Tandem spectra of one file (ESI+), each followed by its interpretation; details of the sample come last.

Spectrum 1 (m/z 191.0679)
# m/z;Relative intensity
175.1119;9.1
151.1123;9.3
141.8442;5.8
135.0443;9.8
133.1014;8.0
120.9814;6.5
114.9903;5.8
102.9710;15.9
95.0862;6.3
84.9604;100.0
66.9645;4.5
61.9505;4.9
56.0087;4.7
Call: The ion is C9H12NaO3+. Another ion of the same compound would help confirm this. Some main peaks are unassigned, so the spectrum may be mixed.

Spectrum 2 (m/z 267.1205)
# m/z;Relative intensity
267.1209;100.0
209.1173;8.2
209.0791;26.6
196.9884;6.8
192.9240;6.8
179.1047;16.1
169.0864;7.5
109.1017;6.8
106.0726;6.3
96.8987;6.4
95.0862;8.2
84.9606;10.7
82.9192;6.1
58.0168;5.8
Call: By mass alone: 109.1017 C8H13+, 95.0862 C7H11+.

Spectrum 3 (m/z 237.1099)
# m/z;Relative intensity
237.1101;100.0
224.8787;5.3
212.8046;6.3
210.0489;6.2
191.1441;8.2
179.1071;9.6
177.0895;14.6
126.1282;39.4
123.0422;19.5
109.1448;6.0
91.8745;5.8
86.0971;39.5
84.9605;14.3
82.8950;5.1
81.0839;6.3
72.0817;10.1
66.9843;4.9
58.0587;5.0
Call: Precursor loses C2H4O2 to 177.0895. By mass alone: 86.0971 C5H12N+, 72.0817 C4H10N+. Often a marker: 86.0971 (leucine or isoleucine immonium); isomers are possible.

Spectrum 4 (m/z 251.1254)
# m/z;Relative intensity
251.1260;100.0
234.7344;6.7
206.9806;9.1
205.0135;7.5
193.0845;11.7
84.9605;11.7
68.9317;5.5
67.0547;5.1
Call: Best ion formula, uncertain: C12H20NaO4+.

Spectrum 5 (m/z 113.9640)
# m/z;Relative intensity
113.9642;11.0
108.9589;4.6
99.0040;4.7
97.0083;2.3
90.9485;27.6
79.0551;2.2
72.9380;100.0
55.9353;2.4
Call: Probably not a sample metabolite as such: iron adduct ion, FeC2H4NO+. Confidence 0.97.

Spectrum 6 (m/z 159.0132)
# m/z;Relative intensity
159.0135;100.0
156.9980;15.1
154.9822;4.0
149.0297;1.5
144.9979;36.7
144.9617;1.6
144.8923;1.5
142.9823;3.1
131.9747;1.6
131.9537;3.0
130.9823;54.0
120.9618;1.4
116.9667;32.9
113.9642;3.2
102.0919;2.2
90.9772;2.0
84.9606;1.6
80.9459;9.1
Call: Reads as inorganic or metal-containing ion. Confidence 0.80.

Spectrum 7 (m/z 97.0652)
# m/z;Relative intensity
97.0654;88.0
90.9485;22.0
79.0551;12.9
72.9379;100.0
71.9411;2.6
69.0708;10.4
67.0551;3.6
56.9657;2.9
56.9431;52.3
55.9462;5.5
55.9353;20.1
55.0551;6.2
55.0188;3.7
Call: Best ion formula, uncertain: C6H9O+. This spectrum alone may not be enough to confirm it. Some main peaks are unassigned, so the spectrum may be mixed.

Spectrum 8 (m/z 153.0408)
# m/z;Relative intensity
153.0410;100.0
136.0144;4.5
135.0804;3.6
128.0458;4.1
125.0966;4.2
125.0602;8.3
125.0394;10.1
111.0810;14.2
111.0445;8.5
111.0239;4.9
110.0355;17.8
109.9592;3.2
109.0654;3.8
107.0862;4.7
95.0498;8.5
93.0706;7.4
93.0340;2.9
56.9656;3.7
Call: Ion C5H5N4O2+, likely [M+H]+ of C5H4N4O2; structure open.

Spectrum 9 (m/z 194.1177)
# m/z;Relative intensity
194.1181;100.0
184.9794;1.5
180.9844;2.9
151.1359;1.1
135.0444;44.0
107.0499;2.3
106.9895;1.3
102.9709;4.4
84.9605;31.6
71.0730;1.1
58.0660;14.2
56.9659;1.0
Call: [M]+ of C11H16NO2; best candidate, uncertain: (4-carboxyphenyl)methyl-trimethylazanium, C[N+](C)(C)Cc1ccc(C(=O)O)cc1. Confidence 0.53.
Fragment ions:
- 194.1181 = C11H16NO2+ precursor
- 135.0444 = C8H7O2+ (loss of C3H9N)
- 107.0499 = C7H7O+ (loss of C4H9NO)
- 58.0660 = C3H8N+
Candidates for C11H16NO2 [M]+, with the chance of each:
- (4-carboxyphenyl)methyl-trimethylazanium, C[N+](C)(C)Cc1ccc(C(=O)O)cc1 (53%)
- (3-carboxyphenyl)methyl-trimethylazanium, C[N+](C)(C)Cc1cccc(C(=O)O)c1 (5%)
- not listed (42%)

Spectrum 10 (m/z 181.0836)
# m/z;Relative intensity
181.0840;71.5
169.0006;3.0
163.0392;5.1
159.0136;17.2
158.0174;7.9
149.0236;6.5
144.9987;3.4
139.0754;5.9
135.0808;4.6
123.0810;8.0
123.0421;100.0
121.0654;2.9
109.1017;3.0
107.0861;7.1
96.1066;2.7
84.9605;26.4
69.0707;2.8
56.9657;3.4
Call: Best ion formula, uncertain: C8H14NaO3+. Confidence 0.87.
Fragment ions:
- 181.0840 = C8H14NaO3+ precursor
- 139.0754 = C8H11O2+ (loss of H3NaO)
- 123.0810 = C8H11O+ (loss of H3NaO2)
- 123.0421 = C5H8NaO2+ (loss of C3H6O)
- 107.0861 = C8H11+ (loss of H3NaO3)
Candidates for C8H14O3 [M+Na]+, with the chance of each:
- 1-hydroxypropyl 2-methylbut-2-enoate, CC=C(C)C(=O)OC(O)CC (27%)
- 4-hydroxy-4-methylheptane-2,6-dione, CC(=O)CC(C)(O)CC(C)=O (9%)
- 1-hydroxypropyl 3-methylbut-2-enoate, CCC(O)OC(=O)C=C(C)C (7%)
- 6-hydroxy-6-methylheptane-2,4-dione, CC(=O)CC(=O)CC(C)(C)O (6%)
- not listed (51%)

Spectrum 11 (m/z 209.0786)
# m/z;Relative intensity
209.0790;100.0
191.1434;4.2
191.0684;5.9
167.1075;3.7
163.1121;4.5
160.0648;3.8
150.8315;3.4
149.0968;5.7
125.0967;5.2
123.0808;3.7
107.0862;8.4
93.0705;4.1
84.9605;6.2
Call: Best ion formula, uncertain: C9H14NaO4+. This spectrum alone may not be enough to confirm it.

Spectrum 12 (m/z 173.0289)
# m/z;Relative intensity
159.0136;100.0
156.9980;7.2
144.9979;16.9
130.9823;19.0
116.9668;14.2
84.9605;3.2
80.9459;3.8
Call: Probably not a sample metabolite as such: magnesium adduct ion, MgC4H6N4ONa+. Confidence 0.83.

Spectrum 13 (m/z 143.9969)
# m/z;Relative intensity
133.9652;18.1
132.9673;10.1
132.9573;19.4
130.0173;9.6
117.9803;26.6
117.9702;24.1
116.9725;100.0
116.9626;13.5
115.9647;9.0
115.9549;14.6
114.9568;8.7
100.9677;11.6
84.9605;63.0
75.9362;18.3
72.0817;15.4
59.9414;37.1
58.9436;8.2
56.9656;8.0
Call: Reads as inorganic or metal-containing ion. Confidence 0.80.

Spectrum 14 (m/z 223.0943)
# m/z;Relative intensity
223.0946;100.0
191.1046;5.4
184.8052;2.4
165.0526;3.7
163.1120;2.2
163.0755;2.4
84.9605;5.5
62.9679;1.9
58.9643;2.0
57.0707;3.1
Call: Best ion formula, uncertain: C10H16NaO4+.

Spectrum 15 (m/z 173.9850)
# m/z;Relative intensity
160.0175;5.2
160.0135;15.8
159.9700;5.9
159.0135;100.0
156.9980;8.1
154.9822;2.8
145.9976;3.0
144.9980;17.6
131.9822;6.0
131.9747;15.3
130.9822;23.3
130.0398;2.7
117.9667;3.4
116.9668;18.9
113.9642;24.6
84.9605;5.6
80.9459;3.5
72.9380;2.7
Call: Reads as inorganic or metal-containing ion. Confidence 0.80.

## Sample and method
MS platform: Q Exactive
Run type: standard
Material: chemical standards for GNPS library
Dataset: MSMS-Chooser - GNPS00007
